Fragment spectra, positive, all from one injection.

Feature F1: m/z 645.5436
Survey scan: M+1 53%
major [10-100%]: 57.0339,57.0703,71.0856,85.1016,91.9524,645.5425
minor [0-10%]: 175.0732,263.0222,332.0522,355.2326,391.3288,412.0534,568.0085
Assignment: Small ions: 85.1016 C6H13+, 71.0856 C5H11+, 57.0703 C4H9+, 57.0339 C3H5O+. RT 16.3 min. Collision energy 27.5.

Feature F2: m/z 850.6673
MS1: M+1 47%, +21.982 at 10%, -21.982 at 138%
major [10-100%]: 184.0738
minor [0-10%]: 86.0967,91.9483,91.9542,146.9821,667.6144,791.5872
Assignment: Tentative composition C48H94NNaO7P+. Another ion of the same compound would help confirm this. Estimated probability 0.81. RT 16.3 min. Collision energy 27.5.
Fragment ions: 86.0967 C5H12N+; 146.9821 C2H5NaO4P+

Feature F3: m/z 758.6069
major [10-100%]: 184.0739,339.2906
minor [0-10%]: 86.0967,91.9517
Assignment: Tentative composition C43H85NO7P+. The spectrum may be mixed. RT 16.3 min. Collision energy 27.5.
Fragment ions: 184.0739 C5H15NO4P+; 339.2906 C21H39O3+

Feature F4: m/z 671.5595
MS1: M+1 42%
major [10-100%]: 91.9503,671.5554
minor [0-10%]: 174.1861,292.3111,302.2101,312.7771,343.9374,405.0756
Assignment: Tentative composition C41H76NaO5+. Another ion of the same compound would help confirm this. RT 16.3 min. Collision energy 27.5.

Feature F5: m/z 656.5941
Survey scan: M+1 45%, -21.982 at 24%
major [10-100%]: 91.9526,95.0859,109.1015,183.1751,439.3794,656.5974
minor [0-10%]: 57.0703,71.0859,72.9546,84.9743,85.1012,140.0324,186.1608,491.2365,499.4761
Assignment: Small ions: 109.1015 C8H13+, 95.0859 C7H11+, 85.1012 C6H13+, 71.0859 C5H11+, 57.0703 C4H9+. Formula candidates: C43H78NO3+, score 0.28; C41H79NNaO3+, score 0.14. RT 16.3 min. Collision energy 27.5.

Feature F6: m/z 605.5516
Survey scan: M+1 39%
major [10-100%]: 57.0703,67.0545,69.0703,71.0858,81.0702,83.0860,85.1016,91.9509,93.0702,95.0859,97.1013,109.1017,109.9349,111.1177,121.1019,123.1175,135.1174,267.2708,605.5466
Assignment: Formula candidates: C39H73O4+, score 0.82. If C39H73O4+: peaks explained: 267.2708 C18H35O+, 135.1174 C10H15+, 123.1175 C9H15+, 121.1019 C9H13+, 111.1177 C8H15+, 109.1017 C8H13+, 97.1013 C7H13+, 95.0859 C7H11+, 93.0702 C7H9+, 85.1016 C6H13+, 83.0860 C6H11+, 81.0702 C6H9+, 71.0858 C5H11+, 69.0703 C5H9+, 67.0545 C5H7+, 57.0703 C4H9+. RT 16.4 min. Collision energy 27.5.

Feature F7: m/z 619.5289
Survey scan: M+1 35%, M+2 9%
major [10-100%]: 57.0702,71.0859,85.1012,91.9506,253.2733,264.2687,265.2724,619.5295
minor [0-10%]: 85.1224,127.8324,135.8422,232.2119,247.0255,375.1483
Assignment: Small ions: 85.1012 C6H13+, 71.0859 C5H11+, 57.0702 C4H9+. RT 16.4 min. Collision energy 27.5.

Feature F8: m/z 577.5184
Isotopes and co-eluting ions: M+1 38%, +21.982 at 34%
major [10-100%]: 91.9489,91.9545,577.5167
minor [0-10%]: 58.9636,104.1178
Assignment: Likely inorganic or metal-containing ion. Estimated probability 0.65. RT 16.4 min. Collision energy 27.5.

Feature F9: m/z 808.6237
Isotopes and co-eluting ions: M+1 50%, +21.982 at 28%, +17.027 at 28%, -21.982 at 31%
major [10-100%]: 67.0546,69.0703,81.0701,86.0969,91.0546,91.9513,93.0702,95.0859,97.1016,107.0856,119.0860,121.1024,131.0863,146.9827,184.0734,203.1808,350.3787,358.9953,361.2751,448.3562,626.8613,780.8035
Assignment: Tentative composition C47H87NO7P+. Estimated probability 0.61. RT 16.4 min. Collision energy 27.5.
Fragment ions: 67.0546 C5H7+; 69.0703 C5H9+; 81.0701 C6H9+; 86.0969 C5H12N+; 91.0546 C7H7+; 93.0702 C7H9+; 95.0859 C7H11+; 97.1016 C7H13+; 107.0856 C8H11+; 119.0860 C9H11+; 121.1024 C9H13+; 131.0863 C10H11+; 184.0734 C5H15NO4P+; 203.1808 C15H23+; 350.3787 C24H48N+; 361.2751 C23H37O3+; 448.3562 C24H51NO4P+

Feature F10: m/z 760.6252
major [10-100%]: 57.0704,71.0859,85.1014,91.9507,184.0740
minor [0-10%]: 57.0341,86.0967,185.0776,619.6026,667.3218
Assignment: Composition C43H87NO7P+; not identified further. This scan alone may not settle the call. Estimated probability 0.93. The spectrum may be mixed. RT 16.4 min. Collision energy 27.5.
Fragment ions: 57.0341 C3H5O+; 57.0704 C4H9+; 71.0859 C5H11+; 85.1014 C6H13+; 86.0967 C5H12N+; 184.0740 C5H15NO4P+; 619.6026 C41H79O3+

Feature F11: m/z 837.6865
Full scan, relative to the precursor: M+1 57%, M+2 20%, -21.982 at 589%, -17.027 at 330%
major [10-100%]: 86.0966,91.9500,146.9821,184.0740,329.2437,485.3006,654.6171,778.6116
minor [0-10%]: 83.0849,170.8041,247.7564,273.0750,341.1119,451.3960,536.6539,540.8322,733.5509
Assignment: Probably SM 42:1;O2, C47H95N2O6P, as [M+Na]+. Estimated probability 0.78. RT 16.4 min. Collision energy 27.5.
Fragment ions: 83.0849 C6H11+; 86.0966 C5H12N+; 146.9821 C2H5NaO4P+; 485.3006 C24H47NaO6P+; 778.6116 C44H86NNaO6P+

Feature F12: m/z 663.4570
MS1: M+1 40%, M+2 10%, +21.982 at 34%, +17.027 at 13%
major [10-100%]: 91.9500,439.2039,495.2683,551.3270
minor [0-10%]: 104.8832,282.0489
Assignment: Likely Tris(2,4-di-tert-butylphenyl)phosphate, CC(C)(C)c1ccc(OP(=O)(Oc2ccc(C(C)(C)C)cc2C(C)(C)C)Oc2ccc(C(C)(C)C)cc2C(C)(C)C)c(C(C)(C)C)c1 or a close isomer (C42H63O4P, [M+H]+). Estimated probability 0.87. RT 16.5 min. Collision energy 27.5.
Fragment ions: 439.2039 C26H32O4P+; 495.2683 C30H40O4P+; 551.3270 C34H48O4P+
Possible structures for C42H63O4P [M+H]+ (probability): Tris(2,4-di-tert-butylphenyl)phosphate, CC(C)(C)c1ccc(OP(=O)(Oc2ccc(C(C)(C)C)cc2C(C)(C)C)Oc2ccc(C(C)(C)C)cc2C(C)(C)C)c(C(C)(C)C)c1, p=38%; tris(3,5-ditert-butylphenyl) phosphate, CC(C)(C)c1cc(OP(=O)(Oc2cc(C(C)(C)C)cc(C(C)(C)C)c2)Oc2cc(C(C)(C)C)cc(C(C)(C)C)c2)cc(C(C)(C)C)c1, p=4%; something else, p=58%

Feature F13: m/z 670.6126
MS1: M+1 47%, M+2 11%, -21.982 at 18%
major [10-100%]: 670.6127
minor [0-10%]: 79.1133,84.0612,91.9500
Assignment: Composition C42H81NNaO3+; not identified further. Another ion of the same compound would help confirm this. RT 16.5 min. Collision energy 27.5.

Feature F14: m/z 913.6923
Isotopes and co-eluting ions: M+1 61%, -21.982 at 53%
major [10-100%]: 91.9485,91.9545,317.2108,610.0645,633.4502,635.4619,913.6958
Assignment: Tentative composition C57H94NaO7+. Estimated probability 0.83. RT 16.5 min. Collision energy 27.5.
Fragment ions: 635.4619 C39H64NaO5+; 913.6958 C57H94NaO7+ (precursor)

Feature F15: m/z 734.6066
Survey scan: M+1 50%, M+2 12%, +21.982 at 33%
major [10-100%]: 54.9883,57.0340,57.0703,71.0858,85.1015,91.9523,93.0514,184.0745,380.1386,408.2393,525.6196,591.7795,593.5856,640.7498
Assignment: Tentative composition C41H85NO7P+. Likely class: Glycerophospholipids. Estimated probability 0.83. RT 16.5 min. Collision energy 27.5.
Fragment ions: 57.0340 C3H5O+; 57.0703 C4H9+; 71.0858 C5H11+; 85.1015 C6H13+; 184.0745 C5H15NO4P+; 593.5856 C39H77O3+

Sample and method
Organism: Mus musculus
Acquired on: Thermo Q Exactive Orbitrap
Sample metadata: treatment: vehicle; material: blood plasma; medium: control diet; diet: ctrl; sample source: Plasma; chromatography: Reversed phase; Thermo Acclaim C30 (150 x 2.1mm,3um)
Title: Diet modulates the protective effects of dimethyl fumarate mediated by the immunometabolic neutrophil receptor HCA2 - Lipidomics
